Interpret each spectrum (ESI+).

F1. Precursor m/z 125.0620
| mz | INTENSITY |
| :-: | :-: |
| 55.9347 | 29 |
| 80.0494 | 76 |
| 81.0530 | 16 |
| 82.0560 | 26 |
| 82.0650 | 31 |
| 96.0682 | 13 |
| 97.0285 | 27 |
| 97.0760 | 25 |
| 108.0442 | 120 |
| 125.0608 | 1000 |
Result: Mass differences fit HNCO to 82.0560. Elutes at 2.9 min.

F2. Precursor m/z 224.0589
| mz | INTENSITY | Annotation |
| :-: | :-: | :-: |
| 56.0497 | 235 | C3H6N+ loss of C4H8O5S |
| 98.0600 | 159 | C5H8NO+ loss of C2H6O4S |
| 116.9660 | 107 |  |
| 136.0426 | 284 | C4H10NO2S+ loss of C3H4O3 |
| 139.9821 | 125 |  |
| 156.9972 | 252 |  |
| 181.9929 | 128 |  |
| 182.0478 | 1000 | C5H12NO4S+ loss of C2H2O |
| 199.0443 | 337 |  |
| 201.0600 | 132 |  |
Result: Tentative composition C7H14NO5S+. Another ion of the same compound would help confirm this. Elutes at 3.3 min.

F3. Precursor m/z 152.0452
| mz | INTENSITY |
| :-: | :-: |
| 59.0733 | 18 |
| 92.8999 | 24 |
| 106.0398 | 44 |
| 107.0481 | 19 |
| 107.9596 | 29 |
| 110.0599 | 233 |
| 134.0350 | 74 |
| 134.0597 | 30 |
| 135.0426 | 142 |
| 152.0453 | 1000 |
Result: Ion C6H6N3O2+, likely [M+H]+ of C6H5N3O2; structure open. Elutes at 3.0 min.

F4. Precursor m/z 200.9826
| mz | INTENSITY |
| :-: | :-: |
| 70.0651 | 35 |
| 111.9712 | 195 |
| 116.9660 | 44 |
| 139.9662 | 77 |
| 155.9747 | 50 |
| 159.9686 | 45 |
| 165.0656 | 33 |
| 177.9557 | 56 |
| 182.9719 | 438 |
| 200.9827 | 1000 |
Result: Reads as inorganic or metal-containing ion. Elutes at 3.0 min.

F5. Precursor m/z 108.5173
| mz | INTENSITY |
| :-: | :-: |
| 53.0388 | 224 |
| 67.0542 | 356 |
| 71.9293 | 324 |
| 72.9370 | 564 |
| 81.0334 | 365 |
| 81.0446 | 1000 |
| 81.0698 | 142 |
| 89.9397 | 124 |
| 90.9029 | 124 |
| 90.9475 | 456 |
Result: No annotation. Elutes at 3.0 min.

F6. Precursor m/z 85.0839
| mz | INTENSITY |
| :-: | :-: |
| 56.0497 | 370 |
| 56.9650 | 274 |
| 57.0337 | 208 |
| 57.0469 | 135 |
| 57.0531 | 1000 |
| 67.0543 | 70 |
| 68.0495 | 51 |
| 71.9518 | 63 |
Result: Composition C5H10N+; not identified further. What was isolated is the M+1 isotope of that ion. Elutes at 3.2 min.

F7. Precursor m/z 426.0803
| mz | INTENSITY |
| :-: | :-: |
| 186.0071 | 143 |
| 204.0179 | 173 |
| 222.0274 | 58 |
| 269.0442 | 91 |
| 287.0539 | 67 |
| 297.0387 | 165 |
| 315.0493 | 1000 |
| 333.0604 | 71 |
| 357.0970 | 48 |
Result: Reads as metal adduct ion. Elutes at 3.2 min.

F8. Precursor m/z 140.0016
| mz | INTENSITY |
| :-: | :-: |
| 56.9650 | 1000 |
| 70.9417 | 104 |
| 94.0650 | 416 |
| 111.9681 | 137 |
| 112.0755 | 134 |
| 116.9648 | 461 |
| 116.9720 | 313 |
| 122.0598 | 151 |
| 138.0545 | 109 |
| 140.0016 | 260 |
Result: Reads as inorganic or metal-containing ion. Elutes at 3.2 min.

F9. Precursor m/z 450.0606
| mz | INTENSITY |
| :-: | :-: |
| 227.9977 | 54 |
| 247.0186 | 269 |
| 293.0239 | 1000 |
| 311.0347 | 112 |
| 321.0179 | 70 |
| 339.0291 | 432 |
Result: Tentative formulas, best first: C17H21ClNO9S+ (92% of fragment height). Elutes at 3.2 min.

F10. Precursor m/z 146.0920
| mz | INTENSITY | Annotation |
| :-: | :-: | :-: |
| 72.9373 | 80 |  |
| 85.0760 | 342 | C4H9N2+ loss of CH3NO2 |
| 100.0473 | 121 |  |
| 100.0756 | 116 |  |
| 114.0660 | 1000 | C4H8N3O+ loss of CH4O |
| 118.9674 | 93 |  |
| 128.0191 | 89 |  |
| 128.0704 | 91 |  |
| 129.0656 | 111 | C5H9N2O2+ loss of NH3 |
| 146.0923 | 572 | precursor |
Result: Ion C5H12N3O2+, likely [M+H]+ of C5H11N3O2; structure open. Elutes at 3.1 min.

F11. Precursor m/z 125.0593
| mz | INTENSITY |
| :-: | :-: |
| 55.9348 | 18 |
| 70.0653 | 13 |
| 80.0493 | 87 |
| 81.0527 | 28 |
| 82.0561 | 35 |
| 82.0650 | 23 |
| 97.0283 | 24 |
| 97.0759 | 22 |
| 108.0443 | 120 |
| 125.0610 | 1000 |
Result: Mass differences fit C2H4 to 97.0283. By mass alone: 97.0283 C5H5O2+, 80.0493 C5H6N+. Elutes at 2.8 min.

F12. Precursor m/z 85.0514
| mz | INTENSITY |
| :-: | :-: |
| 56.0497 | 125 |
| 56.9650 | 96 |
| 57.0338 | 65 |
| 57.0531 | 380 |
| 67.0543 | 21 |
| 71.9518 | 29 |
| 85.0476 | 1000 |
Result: By mass alone: 57.0338 C3H5O+, 56.0497 C3H6N+. Elutes at 3.2 min.

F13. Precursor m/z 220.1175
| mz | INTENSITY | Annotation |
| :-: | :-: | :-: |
| 60.0811 | 30 | C3H10N+ loss of C6H8O5 |
| 84.0442 | 439 | C4H6NO+ loss of C5H12O4 |
| 89.0232 | 171 | C3H5O3+ loss of C6H13NO2 |
| 130.0497 | 514 | C5H8NO3+ loss of C4H10O2 |
| 143.0275 | 28 |  |
| 148.0967 | 274 | C6H14NO3+ loss of C3H4O2 |
| 161.0440 | 144 | C6H9O5+ loss of C3H9N |
| 174.0760 | 167 | C7H12NO4+ loss of C2H6O |
| 220.1174 | 1000 | precursor |
Result: Ion C9H18NO5+, likely [M]+ of C9H18NO5; structure open. Elutes at 3.1 min.
Chance of each structure for C9H18NO5 [M]+: 0.18 CC(OC(=O)OCC[N+](C)(C)C)C(=O)O (in silico) | 0.82 none of these

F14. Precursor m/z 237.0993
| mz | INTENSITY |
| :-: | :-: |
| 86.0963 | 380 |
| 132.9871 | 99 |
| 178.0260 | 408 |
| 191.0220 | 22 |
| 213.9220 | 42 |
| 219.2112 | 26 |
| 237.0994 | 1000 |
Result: Mass differences fit C3H9N to 178.0260. By mass alone: 86.0963 C5H12N+. Elutes at 2.9 min.

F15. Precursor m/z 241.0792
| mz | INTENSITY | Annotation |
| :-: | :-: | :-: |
| 84.0443 | 621 | C4H6NO+ loss of C4H8NNaO4 |
| 94.0172 | 29 |  |
| 123.0526 | 113 | C4H8N2NaO+ loss of C4H6O4 |
| 130.0498 | 365 | C5H8NO3+ loss of C3H6NNaO2 |
| 169.0584 | 50 | C5H10N2NaO3+ loss of C3H4O2 |
| 224.0525 | 154 | C8H11NNaO5+ loss of NH3 |
| 241.0795 | 1000 | precursor |
Result: Tentatively N-lactoylglutamine, CC(O)C(=O)NC(CCC(N)=O)C(=O)O (C8H14N2O5, [M+Na]+). Elutes at 2.9 min.
Chance of each structure for C8H14N2O5 [M+Na]+: 0.52 N-lactoylglutamine, CC(O)C(=O)NC(CCC(N)=O)C(=O)O | 0.48 none of these

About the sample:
Source: Homo sapiens
Material: cord serum
Method: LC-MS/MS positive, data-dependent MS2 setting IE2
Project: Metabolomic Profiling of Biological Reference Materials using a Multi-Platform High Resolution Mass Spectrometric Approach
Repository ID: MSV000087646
